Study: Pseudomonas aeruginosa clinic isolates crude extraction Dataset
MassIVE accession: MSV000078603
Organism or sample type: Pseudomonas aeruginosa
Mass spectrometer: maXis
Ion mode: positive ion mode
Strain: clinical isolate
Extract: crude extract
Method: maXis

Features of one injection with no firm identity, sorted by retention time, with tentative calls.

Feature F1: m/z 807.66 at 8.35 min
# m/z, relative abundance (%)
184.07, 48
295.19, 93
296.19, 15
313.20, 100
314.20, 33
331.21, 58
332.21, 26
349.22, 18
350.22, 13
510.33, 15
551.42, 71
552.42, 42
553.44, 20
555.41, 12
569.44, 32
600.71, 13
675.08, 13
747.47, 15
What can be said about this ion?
Tentative composition C44H92N2O8P+.

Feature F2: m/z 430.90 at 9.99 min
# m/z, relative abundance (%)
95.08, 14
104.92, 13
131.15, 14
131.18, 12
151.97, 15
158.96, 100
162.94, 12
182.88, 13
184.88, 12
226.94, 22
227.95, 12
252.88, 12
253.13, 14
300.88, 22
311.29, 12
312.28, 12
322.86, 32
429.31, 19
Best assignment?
Reads as inorganic or metal-containing ion. A better scan would help confirm this.

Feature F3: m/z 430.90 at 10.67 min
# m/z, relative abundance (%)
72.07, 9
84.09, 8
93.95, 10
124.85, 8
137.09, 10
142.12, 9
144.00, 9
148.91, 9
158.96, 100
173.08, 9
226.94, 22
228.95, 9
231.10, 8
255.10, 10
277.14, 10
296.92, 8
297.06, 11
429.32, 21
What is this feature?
Reads as inorganic or metal-containing ion. A better scan would help confirm this.

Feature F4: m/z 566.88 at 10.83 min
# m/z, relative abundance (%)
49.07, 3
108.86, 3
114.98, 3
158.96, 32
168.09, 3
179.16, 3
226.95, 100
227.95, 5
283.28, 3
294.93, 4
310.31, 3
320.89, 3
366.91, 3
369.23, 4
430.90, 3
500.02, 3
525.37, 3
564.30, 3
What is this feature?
Reads as inorganic or metal-containing ion.

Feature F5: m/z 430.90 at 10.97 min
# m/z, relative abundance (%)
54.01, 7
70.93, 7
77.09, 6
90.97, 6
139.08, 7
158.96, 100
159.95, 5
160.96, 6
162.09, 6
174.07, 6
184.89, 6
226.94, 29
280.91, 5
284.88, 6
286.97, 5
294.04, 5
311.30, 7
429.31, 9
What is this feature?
Reads as inorganic or metal-containing ion. A better scan would help confirm this.

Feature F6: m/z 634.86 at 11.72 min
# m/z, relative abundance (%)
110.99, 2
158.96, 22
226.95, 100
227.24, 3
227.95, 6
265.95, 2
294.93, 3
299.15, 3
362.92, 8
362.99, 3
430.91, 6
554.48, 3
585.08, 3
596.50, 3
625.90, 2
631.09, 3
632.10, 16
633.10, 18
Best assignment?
Reads as inorganic or metal-containing ion.

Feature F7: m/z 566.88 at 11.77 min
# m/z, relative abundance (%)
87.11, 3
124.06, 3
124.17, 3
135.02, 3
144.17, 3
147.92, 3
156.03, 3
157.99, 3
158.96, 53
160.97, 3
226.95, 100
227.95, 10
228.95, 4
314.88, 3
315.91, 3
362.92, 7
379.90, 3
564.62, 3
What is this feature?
Reads as inorganic or metal-containing ion.

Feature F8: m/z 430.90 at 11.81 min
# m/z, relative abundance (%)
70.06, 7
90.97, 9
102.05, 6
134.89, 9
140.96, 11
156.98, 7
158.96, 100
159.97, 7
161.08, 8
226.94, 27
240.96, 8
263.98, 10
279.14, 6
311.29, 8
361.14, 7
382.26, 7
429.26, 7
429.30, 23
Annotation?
Reads as inorganic or metal-containing ion. A better scan would help confirm this.
